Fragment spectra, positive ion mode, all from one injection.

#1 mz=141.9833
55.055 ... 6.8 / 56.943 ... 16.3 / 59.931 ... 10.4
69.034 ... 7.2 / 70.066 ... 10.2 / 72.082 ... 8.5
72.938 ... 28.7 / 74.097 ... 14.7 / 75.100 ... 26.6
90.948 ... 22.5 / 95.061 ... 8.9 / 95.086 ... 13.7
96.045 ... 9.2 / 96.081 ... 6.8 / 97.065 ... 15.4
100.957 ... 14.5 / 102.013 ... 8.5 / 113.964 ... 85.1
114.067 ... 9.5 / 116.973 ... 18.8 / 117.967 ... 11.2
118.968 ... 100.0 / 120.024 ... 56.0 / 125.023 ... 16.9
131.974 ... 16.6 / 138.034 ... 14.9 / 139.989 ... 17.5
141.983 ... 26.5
Reads as chromium adduct ion (CrC2H6N2O2+). Elutes at 4.3 min.

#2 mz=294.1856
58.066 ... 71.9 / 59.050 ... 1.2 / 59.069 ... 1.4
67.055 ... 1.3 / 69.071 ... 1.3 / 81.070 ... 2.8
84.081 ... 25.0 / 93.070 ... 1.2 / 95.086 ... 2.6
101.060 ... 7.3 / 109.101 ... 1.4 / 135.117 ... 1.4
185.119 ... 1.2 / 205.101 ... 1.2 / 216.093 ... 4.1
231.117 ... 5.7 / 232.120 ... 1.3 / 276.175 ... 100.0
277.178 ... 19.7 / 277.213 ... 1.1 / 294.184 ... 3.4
[M+H]+ of C20H23NO; best candidate, uncertain: E-10-Hydroxyamitriptyline, CN(C)CCC=C1c2ccccc2CC(O)c2ccccc21. Elutes at 4.5 min.
Candidates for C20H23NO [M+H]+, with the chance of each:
- E-10-Hydroxyamitriptyline, CN(C)CCC=C1c2ccccc2CC(O)c2ccccc21: 69%
- CN(C)CCCC1(O)c2ccccc2C=Cc2ccccc21: 7%
- none of these: 24%
Peaks:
- m/z 58.066 C3H8N+
- m/z 84.081 C5H10N+
- m/z 231.117 C18H15+
- m/z 276.175 C20H22N+
- m/z 294.184 precursor

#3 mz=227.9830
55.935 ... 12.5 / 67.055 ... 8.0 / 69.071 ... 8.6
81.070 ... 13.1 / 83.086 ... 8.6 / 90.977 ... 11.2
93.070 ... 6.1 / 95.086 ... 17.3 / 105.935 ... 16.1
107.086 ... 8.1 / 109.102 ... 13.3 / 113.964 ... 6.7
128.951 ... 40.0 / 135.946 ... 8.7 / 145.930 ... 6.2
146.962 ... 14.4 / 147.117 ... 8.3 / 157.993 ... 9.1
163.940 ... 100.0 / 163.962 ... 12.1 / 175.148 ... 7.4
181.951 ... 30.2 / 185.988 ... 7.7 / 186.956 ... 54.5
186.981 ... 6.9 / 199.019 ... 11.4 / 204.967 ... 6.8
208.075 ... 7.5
Reads as inorganic or metal-containing ion. This scan alone may not settle the call. Elutes at 4.6 min.

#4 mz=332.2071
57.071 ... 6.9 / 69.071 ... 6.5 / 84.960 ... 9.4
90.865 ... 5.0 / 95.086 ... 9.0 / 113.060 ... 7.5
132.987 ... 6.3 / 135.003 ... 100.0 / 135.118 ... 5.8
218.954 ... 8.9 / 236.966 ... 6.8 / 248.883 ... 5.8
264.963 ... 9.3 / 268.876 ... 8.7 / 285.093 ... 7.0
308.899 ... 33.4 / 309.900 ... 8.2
Best ion formula, uncertain: C16H30NO6+. This scan alone may not settle the call. Elutes at 4.6 min.

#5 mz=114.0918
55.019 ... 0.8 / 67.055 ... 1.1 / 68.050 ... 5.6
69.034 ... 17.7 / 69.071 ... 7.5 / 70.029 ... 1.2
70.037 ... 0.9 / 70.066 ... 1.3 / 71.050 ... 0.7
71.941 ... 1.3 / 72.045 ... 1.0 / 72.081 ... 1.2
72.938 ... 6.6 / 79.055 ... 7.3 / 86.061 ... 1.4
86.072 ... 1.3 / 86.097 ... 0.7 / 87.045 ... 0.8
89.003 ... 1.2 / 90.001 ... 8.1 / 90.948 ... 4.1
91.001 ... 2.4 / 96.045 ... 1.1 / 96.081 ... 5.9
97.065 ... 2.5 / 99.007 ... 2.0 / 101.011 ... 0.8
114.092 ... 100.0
C6H12NO+; most likely C6H11NO as [M+H]+. No structure assigned. Elutes at 4.6 min.
Candidates, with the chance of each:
- Caprolactam, OC1=NCCCCC1 as [M+H]+: 38%
- Aminocaproic acid, NCCCCCC(=O)O as [M+H-H2O]+: 15%
- none of these: 47%
Peaks:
- m/z 55.019 C3H3O+
- m/z 67.055 C5H7+
- m/z 68.050 C4H6N+
- m/z 69.034 C4H5O+
- m/z 69.071 C5H9+
- m/z 70.029 C3H4NO+
- m/z 70.066 C4H8N+
- m/z 71.050 C4H7O+
- m/z 72.045 C3H6NO+
- m/z 72.081 C4H10N+
- m/z 79.055 C6H7+
- m/z 86.061 C4H8NO+
- m/z 96.081 C6H10N+
- m/z 97.065 C6H9O+
- m/z 114.092 precursor

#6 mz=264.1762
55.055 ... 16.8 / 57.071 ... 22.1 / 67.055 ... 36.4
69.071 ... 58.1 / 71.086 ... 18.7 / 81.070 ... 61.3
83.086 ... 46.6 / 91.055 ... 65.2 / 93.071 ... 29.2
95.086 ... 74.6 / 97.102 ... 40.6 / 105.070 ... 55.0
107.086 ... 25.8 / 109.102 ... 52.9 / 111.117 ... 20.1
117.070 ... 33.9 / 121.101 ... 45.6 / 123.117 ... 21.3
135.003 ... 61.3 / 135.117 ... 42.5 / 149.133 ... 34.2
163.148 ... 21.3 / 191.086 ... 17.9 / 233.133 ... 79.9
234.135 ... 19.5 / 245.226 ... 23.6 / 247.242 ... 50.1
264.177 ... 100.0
Small ions: 163.148 C12H19+, 149.133 C11H17+, 135.117 C10H15+, 121.101 C9H13+, 117.070 C9H9+, 111.117 C8H15+, 107.086 C8H11+, 105.070 C8H9+, 97.102 C7H13+, 93.071 C7H9+, 91.055 C7H7+, 83.086 C6H11+, 81.070 C6H9+, 71.086 C5H11+, 69.071 C5H9+, 67.055 C5H7+, 57.071 C4H9+, 55.055 C4H7+. Tentative formulas, best first: C19H22N+ (score 0.38, explains 85%). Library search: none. Elutes at 4.7 min.

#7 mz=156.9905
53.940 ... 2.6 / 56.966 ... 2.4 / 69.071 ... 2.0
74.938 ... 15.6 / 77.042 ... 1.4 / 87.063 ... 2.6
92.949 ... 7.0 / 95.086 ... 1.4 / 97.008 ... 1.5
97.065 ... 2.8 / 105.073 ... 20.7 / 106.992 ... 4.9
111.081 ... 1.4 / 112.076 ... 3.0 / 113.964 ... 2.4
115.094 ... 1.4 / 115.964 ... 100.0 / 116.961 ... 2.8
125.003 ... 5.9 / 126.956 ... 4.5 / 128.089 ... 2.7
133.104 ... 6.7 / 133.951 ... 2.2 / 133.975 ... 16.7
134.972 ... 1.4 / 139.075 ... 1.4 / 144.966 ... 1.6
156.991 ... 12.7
Reads as inorganic or metal-containing ion. Elutes at 4.8 min.

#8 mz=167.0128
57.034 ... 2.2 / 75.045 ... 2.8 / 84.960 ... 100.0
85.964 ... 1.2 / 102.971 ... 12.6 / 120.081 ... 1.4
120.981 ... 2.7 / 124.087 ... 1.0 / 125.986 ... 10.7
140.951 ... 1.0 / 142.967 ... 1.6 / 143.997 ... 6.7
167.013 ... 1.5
Reads as calcium adduct ion (CaC5H7N2O2+). Elutes at 4.8 min.

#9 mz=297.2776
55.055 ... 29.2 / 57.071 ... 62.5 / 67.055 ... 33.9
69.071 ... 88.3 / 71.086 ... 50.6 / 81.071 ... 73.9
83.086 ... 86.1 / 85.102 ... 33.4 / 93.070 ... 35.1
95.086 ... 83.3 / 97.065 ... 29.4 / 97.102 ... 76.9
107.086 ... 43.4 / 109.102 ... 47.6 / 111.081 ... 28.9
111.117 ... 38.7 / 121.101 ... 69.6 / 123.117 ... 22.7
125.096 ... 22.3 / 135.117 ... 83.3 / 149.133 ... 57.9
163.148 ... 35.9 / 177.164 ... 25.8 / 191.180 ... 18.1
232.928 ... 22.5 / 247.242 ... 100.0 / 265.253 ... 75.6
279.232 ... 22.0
A weak lead: FA 18:1 methyl ester, C19H36O2, [M+H]+. Elutes at 4.8 min.
Peaks:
- m/z 55.055 C4H7+
- m/z 57.071 C4H9+
- m/z 67.055 C5H7+
- m/z 69.071 C5H9+
- m/z 71.086 C5H11+
- m/z 81.071 C6H9+
- m/z 83.086 C6H11+
- m/z 85.102 C6H13+
- m/z 93.070 C7H9+
- m/z 95.086 C7H11+
- m/z 97.065 C6H9O+
- m/z 97.102 C7H13+
- m/z 107.086 C8H11+
- m/z 109.102 C8H13+
- m/z 111.081 C7H11O+
- m/z 111.117 C8H15+
- m/z 121.101 C9H13+
- m/z 123.117 C9H15+
- m/z 125.096 C8H13O+
- m/z 135.117 C10H15+
- m/z 149.133 C11H17+
- m/z 163.148 C12H19+
- m/z 247.242 C18H31+
- m/z 265.253 C18H33O+

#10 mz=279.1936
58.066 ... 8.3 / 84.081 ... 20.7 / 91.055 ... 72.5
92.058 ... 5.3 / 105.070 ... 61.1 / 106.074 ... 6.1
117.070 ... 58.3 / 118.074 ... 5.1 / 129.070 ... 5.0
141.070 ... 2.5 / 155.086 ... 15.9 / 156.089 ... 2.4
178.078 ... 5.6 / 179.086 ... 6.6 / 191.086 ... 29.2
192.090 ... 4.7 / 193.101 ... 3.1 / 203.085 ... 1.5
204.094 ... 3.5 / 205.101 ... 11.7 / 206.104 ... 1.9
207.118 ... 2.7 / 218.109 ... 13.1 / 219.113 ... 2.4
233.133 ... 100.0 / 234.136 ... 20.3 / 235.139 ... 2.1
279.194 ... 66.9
Best ion formula, uncertain: C20H24N+. What was isolated is the M+1 isotope of that ion. Elutes at 4.8 min.

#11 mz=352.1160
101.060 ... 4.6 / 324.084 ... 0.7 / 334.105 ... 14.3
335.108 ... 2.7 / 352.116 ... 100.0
Best ion formula, uncertain: C18H19NNaO5+. Elutes at 4.9 min.
Peaks:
- m/z 101.060 C5H9O2+
- m/z 324.084 C16H15NNaO5+
- m/z 334.105 C18H17NNaO4+
- m/z 352.116 precursor

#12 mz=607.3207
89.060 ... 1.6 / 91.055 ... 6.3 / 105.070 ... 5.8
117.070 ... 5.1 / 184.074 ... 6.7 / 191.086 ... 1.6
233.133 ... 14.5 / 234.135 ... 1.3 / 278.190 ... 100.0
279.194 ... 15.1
Small ions: 117.070 C9H9+, 105.070 C8H9+, 91.055 C7H7+. No formula scored well. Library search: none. Elutes at 4.9 min.

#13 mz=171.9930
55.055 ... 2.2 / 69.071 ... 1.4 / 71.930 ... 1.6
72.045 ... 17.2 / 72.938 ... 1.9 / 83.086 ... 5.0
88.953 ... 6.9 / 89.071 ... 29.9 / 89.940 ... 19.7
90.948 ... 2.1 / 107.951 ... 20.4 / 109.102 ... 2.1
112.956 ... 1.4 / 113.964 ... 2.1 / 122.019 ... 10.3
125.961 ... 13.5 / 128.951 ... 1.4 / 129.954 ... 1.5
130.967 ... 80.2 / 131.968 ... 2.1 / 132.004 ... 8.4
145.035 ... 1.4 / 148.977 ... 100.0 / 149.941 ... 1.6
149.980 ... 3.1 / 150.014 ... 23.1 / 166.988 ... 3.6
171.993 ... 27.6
Reads as inorganic or metal-containing ion. Elutes at 4.9 min.

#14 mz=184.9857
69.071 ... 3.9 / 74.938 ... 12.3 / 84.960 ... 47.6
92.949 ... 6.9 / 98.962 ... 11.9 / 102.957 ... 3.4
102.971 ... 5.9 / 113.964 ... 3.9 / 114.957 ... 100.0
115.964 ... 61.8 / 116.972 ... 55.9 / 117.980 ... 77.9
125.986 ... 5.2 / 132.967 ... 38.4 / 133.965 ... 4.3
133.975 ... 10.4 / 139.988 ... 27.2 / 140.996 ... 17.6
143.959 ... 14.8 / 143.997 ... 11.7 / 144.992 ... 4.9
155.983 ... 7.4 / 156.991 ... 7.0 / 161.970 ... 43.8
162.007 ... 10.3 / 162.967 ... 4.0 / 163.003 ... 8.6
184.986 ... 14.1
Reads as inorganic or metal-containing ion. Elutes at 4.9 min.

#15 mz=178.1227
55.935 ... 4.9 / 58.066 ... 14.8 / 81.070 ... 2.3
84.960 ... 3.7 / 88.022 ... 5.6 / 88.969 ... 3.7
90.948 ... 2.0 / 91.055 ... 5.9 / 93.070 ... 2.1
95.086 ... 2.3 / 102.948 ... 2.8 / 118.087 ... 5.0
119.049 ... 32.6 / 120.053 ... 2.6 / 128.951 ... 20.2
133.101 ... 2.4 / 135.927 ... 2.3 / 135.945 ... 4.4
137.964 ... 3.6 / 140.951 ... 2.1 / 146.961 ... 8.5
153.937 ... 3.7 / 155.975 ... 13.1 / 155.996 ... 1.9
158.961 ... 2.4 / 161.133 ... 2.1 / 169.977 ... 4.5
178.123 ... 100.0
[M]+ of C11H16NO; a weak lead is trimethyl(phenacyl)azanium, C[N+](C)(C)CC(=O)c1ccccc1 or something close to it. Elutes at 4.9 min.

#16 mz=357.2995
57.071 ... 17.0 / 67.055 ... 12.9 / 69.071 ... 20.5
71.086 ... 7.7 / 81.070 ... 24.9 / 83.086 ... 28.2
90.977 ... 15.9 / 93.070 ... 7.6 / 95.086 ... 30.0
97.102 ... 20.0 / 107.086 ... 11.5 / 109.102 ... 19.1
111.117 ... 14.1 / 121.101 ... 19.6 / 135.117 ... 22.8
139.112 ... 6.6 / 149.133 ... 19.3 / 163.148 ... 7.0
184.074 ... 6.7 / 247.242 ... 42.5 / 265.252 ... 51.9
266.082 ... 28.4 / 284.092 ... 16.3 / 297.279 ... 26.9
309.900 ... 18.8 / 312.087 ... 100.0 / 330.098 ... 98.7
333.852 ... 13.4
Ion formula C21H41O4+; adduct and structure open. Elutes at 5.0 min.
Peaks:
- m/z 57.071 C4H9+
- m/z 67.055 C5H7+
- m/z 69.071 C5H9+
- m/z 71.086 C5H11+
- m/z 81.070 C6H9+
- m/z 83.086 C6H11+
- m/z 93.070 C7H9+
- m/z 95.086 C7H11+
- m/z 97.102 C7H13+
- m/z 107.086 C8H11+
- m/z 109.102 C8H13+
- m/z 111.117 C8H15+
- m/z 121.101 C9H13+
- m/z 135.117 C10H15+
- m/z 139.112 C9H15O+
- m/z 149.133 C11H17+
- m/z 247.242 C18H31+
- m/z 265.252 C18H33O+
- m/z 297.279 C19H37O2+

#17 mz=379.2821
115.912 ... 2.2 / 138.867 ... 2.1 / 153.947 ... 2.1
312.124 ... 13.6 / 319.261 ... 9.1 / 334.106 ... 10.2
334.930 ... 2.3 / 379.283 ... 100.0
Best ion formula, uncertain: C21H40NaO4+. Elutes at 5.1 min.

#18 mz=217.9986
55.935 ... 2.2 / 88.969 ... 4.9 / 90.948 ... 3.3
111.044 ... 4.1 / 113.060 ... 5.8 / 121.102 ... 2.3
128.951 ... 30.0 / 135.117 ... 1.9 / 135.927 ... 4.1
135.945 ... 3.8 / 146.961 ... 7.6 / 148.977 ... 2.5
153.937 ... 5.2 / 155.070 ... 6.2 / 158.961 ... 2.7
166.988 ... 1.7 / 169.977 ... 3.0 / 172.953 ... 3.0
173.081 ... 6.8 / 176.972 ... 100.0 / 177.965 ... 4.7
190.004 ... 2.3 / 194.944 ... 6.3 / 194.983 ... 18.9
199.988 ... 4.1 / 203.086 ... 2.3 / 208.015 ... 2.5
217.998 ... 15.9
Reads as inorganic or metal-containing ion. Elutes at 5.2 min.

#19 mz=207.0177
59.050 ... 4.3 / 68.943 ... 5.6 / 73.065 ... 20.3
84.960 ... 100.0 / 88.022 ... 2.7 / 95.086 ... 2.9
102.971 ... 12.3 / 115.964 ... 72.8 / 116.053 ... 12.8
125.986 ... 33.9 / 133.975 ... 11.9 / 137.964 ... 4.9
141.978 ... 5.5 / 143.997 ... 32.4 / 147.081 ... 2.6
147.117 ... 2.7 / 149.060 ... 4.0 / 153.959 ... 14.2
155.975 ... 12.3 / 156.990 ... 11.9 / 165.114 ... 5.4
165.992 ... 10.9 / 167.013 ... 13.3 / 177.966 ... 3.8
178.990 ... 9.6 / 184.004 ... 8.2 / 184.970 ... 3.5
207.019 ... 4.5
Reads as inorganic or metal-containing ion. Elutes at 5.3 min.

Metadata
MS platform: Q Exactive
Study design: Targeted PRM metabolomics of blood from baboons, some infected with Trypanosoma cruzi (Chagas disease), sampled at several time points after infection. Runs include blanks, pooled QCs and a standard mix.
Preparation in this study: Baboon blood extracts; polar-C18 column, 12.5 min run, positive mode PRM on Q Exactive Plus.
Run details: run type: standard; method: polar-C18, positive PRM, Q Exactive Plus
Project: Massive UTEP BB Pos PRM 04192019
